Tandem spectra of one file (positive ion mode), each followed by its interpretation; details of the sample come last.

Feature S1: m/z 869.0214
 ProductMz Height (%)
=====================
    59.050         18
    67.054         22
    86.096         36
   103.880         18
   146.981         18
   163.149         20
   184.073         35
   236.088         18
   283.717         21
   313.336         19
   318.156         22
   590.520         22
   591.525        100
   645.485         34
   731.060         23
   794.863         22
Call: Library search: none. Formula: undetermined. Fragments with one fitting formula: 86.096 C5H12N+, 67.054 C5H7+, 59.050 C3H7O+. Retention time: 967 s. Energy setting: 27.5.

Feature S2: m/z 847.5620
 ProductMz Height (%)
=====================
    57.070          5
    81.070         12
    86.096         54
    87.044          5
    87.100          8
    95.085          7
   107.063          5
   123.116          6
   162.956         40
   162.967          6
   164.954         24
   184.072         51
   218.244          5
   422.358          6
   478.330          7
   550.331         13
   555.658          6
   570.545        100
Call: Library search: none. Formula: undetermined. Fragments with one fitting formula: 95.085 C7H11+, 87.044 C4H7O2+, 86.096 C5H12N+, 81.070 C6H9+. Retention time: 967 s. Energy setting: 27.5.

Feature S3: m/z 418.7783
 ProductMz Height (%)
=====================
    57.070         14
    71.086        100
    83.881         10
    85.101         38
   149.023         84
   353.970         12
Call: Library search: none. Formula: undetermined. Fragments with one fitting formula: 85.101 C6H13+, 71.086 C5H11+, 57.070 C4H9+. Retention time: 967 s. Energy setting: 27.5.

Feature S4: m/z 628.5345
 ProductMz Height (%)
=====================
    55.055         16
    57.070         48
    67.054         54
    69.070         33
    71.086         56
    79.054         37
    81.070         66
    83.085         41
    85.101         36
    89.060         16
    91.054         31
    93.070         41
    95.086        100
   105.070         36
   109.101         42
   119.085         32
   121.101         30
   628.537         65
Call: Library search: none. Formula: undetermined. Fragments with one fitting formula: 121.101 C9H13+, 119.085 C9H11+, 109.101 C8H13+, 105.070 C8H9+, 95.086 C7H11+, 93.070 C7H9+, 91.054 C7H7+, 89.060 C4H9O2+, 85.101 C6H13+, 83.085 C6H11+, 81.070 C6H9+, 79.054 C6H7+, 71.086 C5H11+, 69.070 C5H9+, 67.054 C5H7+, 57.070 C4H9+, 55.055 C4H7+. Retention time: 969 s. Energy setting: 27.5.

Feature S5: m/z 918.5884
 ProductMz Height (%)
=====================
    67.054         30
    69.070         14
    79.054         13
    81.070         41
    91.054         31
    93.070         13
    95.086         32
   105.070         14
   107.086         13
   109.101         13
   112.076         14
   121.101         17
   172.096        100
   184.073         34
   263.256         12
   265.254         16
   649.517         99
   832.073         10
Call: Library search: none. Formula: undetermined. Fragments with one fitting formula: 172.096 C8H14NO3+, 121.101 C9H13+, 112.076 C6H10NO+, 109.101 C8H13+, 107.086 C8H11+, 105.070 C8H9+, 95.086 C7H11+, 93.070 C7H9+, 91.054 C7H7+, 81.070 C6H9+, 79.054 C6H7+, 69.070 C5H9+, 67.054 C5H7+. Retention time: 970 s. Energy setting: 27.5.

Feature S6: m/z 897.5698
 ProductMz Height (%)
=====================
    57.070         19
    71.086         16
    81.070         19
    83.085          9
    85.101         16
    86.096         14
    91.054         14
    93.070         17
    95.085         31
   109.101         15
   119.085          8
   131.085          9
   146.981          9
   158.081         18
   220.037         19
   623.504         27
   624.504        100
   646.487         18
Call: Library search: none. Formula: undetermined. Fragments with one fitting formula: 158.081 C7H12NO3+, 131.085 C10H11+, 119.085 C9H11+, 109.101 C8H13+, 95.085 C7H11+, 93.070 C7H9+, 91.054 C7H7+, 86.096 C5H12N+, 85.101 C6H13+, 83.085 C6H11+, 81.070 C6H9+, 71.086 C5H11+, 57.070 C4H9+. Retention time: 973 s. Energy setting: 27.5.

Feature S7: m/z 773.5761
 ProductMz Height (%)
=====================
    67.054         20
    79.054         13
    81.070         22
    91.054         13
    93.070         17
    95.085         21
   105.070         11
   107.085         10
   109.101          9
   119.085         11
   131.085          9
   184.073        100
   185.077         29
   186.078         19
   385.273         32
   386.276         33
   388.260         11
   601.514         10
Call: Tentative composition C42H82N2O8P+. Another ion of the same compound would help confirm this. The spectrum may be mixed. Retention time: 973 s. Energy setting: 27.5.
Peaks:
  67.054 C5H7+
  79.054 C6H7+
  81.070 C6H9+
  91.054 C7H7+
  93.070 C7H9+
  95.085 C7H11+
  105.070 C8H9+
  107.085 C8H11+
  109.101 C8H13+
  119.085 C9H11+
  131.085 C10H11+
  385.273 C25H37O3+
  388.260 C20H39NO4P+

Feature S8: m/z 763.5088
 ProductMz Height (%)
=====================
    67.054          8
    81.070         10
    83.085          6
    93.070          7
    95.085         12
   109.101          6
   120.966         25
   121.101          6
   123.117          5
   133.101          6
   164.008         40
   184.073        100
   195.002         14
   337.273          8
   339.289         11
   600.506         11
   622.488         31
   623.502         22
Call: Tentative composition C41H74NNaO8P+. The selected precursor is its M+1 isotope peak. Retention time: 975 s. Energy setting: 27.5.

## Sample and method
Instrument: Thermo Q Exactive Orbitrap
Sample metadata: method: positive mode; run type: pooled QC; genotype: CHCHD10 S55L Het; treatment: Control Diet; chromatography: Reversed phase; Imtakt Cadenza CD-C18 (150 x 2.1mm, 3um)
Project: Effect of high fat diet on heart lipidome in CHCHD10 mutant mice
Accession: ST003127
